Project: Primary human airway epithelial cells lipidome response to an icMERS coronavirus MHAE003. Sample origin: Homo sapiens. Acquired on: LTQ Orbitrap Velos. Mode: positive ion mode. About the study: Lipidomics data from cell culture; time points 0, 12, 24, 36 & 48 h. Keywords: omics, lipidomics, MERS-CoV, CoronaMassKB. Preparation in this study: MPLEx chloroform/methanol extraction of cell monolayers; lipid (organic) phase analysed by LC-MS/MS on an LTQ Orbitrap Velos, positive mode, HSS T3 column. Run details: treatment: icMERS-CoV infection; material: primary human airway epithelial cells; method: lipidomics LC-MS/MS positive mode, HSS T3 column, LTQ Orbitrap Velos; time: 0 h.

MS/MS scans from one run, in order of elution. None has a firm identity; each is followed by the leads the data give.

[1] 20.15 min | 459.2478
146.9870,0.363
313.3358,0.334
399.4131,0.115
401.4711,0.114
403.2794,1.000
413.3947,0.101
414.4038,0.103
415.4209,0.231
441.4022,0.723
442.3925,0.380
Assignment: Best ion formula, uncertain: C21H41NaO7P+. This scan alone may not settle the call. Some main peaks are unassigned, so the spectrum may be mixed.

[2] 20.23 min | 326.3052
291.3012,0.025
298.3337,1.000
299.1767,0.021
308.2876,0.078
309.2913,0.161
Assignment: The ion is C20H40NO2+. This scan alone may not settle the call. Some main peaks are unassigned, so the spectrum may be mixed.

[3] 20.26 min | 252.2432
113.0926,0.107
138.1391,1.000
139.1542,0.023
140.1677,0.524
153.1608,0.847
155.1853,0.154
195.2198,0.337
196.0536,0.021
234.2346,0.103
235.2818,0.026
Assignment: The ion is C15H30N3+. This scan alone may not settle the call. Some main peaks are unassigned, so the spectrum may be mixed.

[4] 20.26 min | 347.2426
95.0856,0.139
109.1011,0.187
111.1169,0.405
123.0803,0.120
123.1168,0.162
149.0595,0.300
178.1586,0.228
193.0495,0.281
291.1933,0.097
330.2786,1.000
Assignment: By mass alone: 123.1168 C9H15+, 111.1169 C8H15+, 109.1011 C8H13+, 95.0856 C7H11+.

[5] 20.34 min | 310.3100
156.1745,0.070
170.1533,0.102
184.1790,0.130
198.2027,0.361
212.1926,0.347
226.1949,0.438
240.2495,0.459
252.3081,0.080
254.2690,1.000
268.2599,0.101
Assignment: Best ion formula, uncertain: C20H40NO+. Some main peaks are unassigned, so the spectrum may be mixed.

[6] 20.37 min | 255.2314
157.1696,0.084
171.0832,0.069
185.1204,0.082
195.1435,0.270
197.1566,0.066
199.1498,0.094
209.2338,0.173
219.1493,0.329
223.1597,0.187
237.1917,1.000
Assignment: Best ion formula, uncertain: C16H31O2+. Some main peaks are unassigned, so the spectrum may be mixed.

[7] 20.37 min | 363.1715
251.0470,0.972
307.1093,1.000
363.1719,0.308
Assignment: C20H28O4P+; most likely C20H27O4P as [M+H]+. No structure assigned. Likely class: Organic phosphoric acids and derivatives.
Annotated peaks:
- 363.1719: C20H28O4P+ (precursor)
- 307.1093: C16H20O4P+ loss of C4H8
- 251.0470: C12H12O4P+ loss of C8H16
Possible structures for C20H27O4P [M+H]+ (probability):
- 0.28 bis(4-tert-butylphenyl) hydrogen phosphate, CC(C)(C)c1ccc(OP(=O)(O)Oc2ccc(C(C)(C)C)cc2)cc1
- 0.08 bis(2-tert-butylphenyl) hydrogen phosphate, CC(C)(C)c1ccccc1OP(=O)(O)Oc1ccccc1C(C)(C)C
- 0.64 none of these

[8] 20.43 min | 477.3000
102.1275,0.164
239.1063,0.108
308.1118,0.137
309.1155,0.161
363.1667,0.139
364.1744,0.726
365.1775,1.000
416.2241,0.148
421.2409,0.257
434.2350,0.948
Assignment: By mass alone: 102.1275 C6H16N+.

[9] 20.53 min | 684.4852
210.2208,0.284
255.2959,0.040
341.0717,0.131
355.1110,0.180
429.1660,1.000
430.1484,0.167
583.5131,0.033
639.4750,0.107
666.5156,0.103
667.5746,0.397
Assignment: Reads as siloxane background ion. This scan alone may not settle the call.

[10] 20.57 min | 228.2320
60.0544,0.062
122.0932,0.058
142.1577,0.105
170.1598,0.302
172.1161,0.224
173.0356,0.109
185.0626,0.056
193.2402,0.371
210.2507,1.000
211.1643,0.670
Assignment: Best ion formula, uncertain: C14H30NO+. This scan alone may not settle the call. Some main peaks are unassigned, so the spectrum may be mixed.

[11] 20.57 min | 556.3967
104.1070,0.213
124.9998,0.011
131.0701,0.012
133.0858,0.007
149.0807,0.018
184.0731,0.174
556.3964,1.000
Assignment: By mass alone: 104.1070 C5H14NO+. Possible markers: 104.1070 (choline). Formula candidates: C27H59NO8P+ 0.27.

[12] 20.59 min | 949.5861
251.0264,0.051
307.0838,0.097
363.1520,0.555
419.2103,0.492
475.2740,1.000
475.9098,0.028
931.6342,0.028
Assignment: Best ion formula, uncertain: C56H87O8P2+. This scan alone may not settle the call.
Annotated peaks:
- 419.2103: C20H37O5P2+
- 307.0838: C12H21O5P2+
Possible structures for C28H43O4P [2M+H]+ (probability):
- 0.29 bis(2,4-ditert-butylphenyl) hydrogen phosphate, CC(C)(C)c1ccc(OP(=O)(O)Oc2ccc(C(C)(C)C)cc2C(C)(C)C)c(C(C)(C)C)c1
- 0.03 bis(2,6-ditert-butylphenyl) hydrogen phosphate, CC(C)(C)c1cccc(C(C)(C)C)c1OP(=O)(O)Oc1c(C(C)(C)C)cccc1C(C)(C)C
- 0.68 none of these

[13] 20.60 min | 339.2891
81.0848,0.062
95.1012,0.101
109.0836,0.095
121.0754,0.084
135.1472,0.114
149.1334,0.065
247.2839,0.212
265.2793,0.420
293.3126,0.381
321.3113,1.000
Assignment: The ion is C21H39O3+. This scan alone may not settle the call. Some main peaks are unassigned, so the spectrum may be mixed.

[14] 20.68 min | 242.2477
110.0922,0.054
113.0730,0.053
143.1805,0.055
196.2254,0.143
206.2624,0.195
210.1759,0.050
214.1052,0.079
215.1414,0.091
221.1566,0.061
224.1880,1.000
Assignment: Best ion formula, uncertain: C15H32NO+. This scan alone may not settle the call. Some main peaks are unassigned, so the spectrum may be mixed.

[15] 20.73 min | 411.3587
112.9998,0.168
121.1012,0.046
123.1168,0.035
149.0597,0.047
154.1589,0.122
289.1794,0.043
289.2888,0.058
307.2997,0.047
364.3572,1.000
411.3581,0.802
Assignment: By mass alone: 154.1589 C10H20N+. Formula candidates: C24H47N2O3+ 0.11.
